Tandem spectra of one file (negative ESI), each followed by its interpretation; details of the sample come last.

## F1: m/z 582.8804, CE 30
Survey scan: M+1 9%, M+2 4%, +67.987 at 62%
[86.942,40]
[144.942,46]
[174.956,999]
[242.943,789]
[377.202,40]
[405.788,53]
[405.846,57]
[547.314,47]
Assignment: Reads as inorganic or metal-containing ion. RT 7.6 min.

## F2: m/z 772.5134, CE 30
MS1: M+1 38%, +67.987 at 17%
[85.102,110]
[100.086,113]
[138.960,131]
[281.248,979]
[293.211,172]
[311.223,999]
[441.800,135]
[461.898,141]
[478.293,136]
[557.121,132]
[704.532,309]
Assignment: Tentatively the lipid PE 36:3;O2 (C41H76NO10P, [M-H]-). RT 7.6 min.
Annotated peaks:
- 85.102 = C6H13-
- 281.248 = C18H33O2-
- 293.211 = C18H29O3-
- 311.223 = C18H31O4-
- 478.293 = C23H45NO7P-

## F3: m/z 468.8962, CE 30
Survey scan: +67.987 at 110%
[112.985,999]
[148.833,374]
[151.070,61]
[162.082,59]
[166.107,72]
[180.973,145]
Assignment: Reads as inorganic or metal-containing ion. RT 7.6 min.

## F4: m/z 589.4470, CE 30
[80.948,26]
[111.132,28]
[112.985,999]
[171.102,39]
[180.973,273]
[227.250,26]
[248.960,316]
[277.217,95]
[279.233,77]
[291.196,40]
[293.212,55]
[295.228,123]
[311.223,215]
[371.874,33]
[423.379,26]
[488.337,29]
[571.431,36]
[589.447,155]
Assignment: Ion formula probably C36H61O6-. Another ion of the same compound would help confirm this. Some main peaks are unassigned, so the spectrum may be mixed. The spectrum may be mixed. RT 7.6 min.

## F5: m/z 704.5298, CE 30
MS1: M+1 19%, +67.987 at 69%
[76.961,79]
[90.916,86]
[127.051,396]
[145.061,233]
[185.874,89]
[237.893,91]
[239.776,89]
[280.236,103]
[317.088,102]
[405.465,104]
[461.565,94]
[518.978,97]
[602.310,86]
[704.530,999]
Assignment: Ion formula probably C41H71N2O7-. The selected precursor is its M+1 isotope peak. RT 7.6 min.

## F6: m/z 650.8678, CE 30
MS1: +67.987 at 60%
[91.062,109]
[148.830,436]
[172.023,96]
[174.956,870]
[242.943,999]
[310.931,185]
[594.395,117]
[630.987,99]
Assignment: Reads as inorganic or metal-containing ion. RT 7.6 min.

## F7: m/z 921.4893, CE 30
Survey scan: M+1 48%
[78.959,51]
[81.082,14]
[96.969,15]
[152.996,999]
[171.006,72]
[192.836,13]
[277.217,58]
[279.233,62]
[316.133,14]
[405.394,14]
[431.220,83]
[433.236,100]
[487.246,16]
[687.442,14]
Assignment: [M-H]- of C45H80O15P2; a weak lead is CCC=CC=CC=CCCCCCCCCCC(=O)OCC(O)COP(=O)(O)OCC(O)COP(=O)(O)OCC(O)COC(=O)CCCCCCCCC=CC=CCCCCC or something close to it. RT 7.7 min.
Annotated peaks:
- 78.959 = O3P-
- 152.996 = C3H6O5P-
- 171.006 = C3H8O6P-
- 277.217 = C18H29O2-
- 279.233 = C18H31O2-
Structure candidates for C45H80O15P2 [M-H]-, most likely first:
- CCC=CC=CC=CCCCCCCCCCC(=O)OCC(O)COP(=O)(O)OCC(O)COP(=O)(O)OCC(O)COC(=O)CCCCCCCCC=CC=CCCCCC (0.42)
- none of these (0.58)

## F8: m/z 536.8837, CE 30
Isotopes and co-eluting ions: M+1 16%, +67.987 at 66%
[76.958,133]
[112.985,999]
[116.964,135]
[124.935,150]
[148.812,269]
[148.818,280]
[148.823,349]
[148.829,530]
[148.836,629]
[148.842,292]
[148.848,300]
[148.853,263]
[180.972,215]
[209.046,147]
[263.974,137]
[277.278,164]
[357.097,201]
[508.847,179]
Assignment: Reads as inorganic or metal-containing ion. This scan alone may not settle the call. RT 7.7 min.

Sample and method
Sample origin: Helicoverpa armigera
MS platform: Thermo Fusion Tribrid Orbitrap
This injection: medium: artificial diet; material: whole larvae; time: early response (0.5-6 h); treatment: artificial diet (control); method: negative mode; sample source: Early
Title: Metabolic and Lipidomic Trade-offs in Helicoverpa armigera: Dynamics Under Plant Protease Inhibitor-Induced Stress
